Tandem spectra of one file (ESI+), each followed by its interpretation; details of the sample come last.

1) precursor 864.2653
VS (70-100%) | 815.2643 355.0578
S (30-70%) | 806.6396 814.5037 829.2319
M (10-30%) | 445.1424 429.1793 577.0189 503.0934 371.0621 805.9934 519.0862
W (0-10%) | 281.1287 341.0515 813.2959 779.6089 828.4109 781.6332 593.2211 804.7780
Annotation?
Likely siloxane background ion. A better scan would help confirm this. Retention 1138 s.

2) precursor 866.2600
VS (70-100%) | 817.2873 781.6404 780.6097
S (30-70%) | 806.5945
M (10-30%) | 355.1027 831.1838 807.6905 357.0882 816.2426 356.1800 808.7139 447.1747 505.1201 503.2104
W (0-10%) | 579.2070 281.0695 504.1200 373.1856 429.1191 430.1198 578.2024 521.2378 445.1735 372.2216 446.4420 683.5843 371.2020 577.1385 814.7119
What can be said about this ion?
Likely siloxane background ion. A better scan would help confirm this. Retention 1138 s.

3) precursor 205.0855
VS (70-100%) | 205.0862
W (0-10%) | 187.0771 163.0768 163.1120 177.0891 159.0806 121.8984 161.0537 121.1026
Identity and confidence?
Ion C12H13O3+, likely [M+H]+ of C12H12O3; structure open. Retention 1139 s.
Assigned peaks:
- 121.1026 C9H13+ (loss of C3O3)
- 159.0806 C11H11O+ (loss of CH2O2)
- 163.0768 C10H11O2+ (loss of C2H2O)
- 187.0771 C12H11O2+ (loss of H2O)
- 205.0862 C12H13O3+ precursor

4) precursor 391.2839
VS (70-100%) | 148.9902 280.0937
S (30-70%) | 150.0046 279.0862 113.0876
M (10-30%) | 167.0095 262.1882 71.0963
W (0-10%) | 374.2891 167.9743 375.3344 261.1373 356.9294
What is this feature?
Best ion formula, uncertain: C24H39O4+. A better scan would help confirm this. Some main peaks are unassigned, so the spectrum may be mixed. Retention 1149 s.

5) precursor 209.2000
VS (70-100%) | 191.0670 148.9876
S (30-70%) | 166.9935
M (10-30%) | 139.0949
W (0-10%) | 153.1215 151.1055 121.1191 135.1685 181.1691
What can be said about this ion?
Best ion formula, uncertain: C13H25N2+. A better scan would help confirm this. Some main peaks are unassigned, so the spectrum may be mixed. Retention 1150 s.

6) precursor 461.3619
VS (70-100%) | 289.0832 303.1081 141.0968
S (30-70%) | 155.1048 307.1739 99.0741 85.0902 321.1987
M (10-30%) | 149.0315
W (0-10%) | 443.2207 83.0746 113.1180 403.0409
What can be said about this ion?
Composition C29H49O4+; not identified further. A better scan would help confirm this. Some main peaks are unassigned, so the spectrum may be mixed. Retention 1153 s.

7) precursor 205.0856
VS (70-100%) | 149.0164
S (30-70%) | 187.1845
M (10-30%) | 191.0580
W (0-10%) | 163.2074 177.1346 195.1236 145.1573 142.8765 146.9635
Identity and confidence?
Best ion formula, uncertain: C12H13O3+. May be an in-source fragment. Some main peaks are unassigned, so the spectrum may be mixed. Retention 1175 s.

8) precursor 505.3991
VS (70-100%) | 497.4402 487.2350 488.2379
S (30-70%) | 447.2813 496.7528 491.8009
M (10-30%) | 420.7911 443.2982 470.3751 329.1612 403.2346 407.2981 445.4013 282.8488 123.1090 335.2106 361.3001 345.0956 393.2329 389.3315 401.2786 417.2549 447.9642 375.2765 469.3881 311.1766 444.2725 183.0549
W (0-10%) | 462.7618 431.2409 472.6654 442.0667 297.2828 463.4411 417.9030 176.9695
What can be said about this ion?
Best ion formula, uncertain: C30H53N2O4+. A better scan would help confirm this. Some main peaks are unassigned, so the spectrum may be mixed. Retention 1177 s.

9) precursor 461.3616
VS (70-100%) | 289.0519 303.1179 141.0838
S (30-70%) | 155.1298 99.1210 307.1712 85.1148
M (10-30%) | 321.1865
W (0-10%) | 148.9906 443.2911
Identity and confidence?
Best ion formula, uncertain: C29H49O4+. A better scan would help confirm this. Some main peaks are unassigned, so the spectrum may be mixed. Retention 1178 s.

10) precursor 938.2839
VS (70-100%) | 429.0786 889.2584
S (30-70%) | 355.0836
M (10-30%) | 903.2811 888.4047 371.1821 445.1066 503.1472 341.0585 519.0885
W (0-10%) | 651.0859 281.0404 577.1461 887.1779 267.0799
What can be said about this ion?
Likely siloxane background ion. A better scan would help confirm this. Retention 1217 s.

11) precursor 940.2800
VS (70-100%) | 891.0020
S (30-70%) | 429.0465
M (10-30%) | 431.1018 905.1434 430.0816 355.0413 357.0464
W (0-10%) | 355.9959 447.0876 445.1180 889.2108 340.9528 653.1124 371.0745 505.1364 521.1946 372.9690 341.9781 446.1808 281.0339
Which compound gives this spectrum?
Likely siloxane background ion. A better scan would help confirm this. Retention 1217 s.

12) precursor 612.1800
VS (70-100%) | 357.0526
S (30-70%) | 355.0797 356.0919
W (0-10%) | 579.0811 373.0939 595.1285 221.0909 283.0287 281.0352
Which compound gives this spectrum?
Likely siloxane background ion. A better scan would help confirm this. Retention 1219 s.

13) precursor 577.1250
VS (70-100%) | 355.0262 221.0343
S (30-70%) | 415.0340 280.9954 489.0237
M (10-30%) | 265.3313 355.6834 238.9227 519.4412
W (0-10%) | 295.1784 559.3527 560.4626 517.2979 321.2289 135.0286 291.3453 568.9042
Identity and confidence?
Likely siloxane background ion. A better scan would help confirm this. Retention 1222 s.

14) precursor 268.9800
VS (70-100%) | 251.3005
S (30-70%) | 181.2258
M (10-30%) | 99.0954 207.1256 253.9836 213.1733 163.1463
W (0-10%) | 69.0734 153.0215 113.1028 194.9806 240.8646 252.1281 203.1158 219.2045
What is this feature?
Likely inorganic or metal-containing ion. A better scan would help confirm this. Retention 1225 s.

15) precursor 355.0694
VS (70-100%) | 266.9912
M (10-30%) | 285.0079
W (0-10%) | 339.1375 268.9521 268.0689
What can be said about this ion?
Likely siloxane background ion. A better scan would help confirm this. Retention 1229 s.

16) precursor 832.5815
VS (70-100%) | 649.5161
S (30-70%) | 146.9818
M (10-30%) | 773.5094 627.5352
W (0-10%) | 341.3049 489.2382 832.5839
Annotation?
Tentatively the lipid PC 38:4 (C46H84NO8P, [M+Na]+). Retention 1232 s.
Assigned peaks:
- 146.9818 C2H5NaO4P+
- 341.3049 C21H41O3+
- 489.2382 C25H39NaO6P+
- 773.5094 C43H75NaO8P+ (loss of C3H9N)
- 832.5839 C46H84NNaO8P+ precursor

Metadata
Source: Homo sapiens
Acquired on: LTQ Velos ETD
Study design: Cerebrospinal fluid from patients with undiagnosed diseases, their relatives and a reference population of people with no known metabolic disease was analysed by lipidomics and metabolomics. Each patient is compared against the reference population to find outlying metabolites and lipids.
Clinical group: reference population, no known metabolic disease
Material: cerebrospinal fluid
Method: LC-MS/MS lipidomics, positive mode
Dataset: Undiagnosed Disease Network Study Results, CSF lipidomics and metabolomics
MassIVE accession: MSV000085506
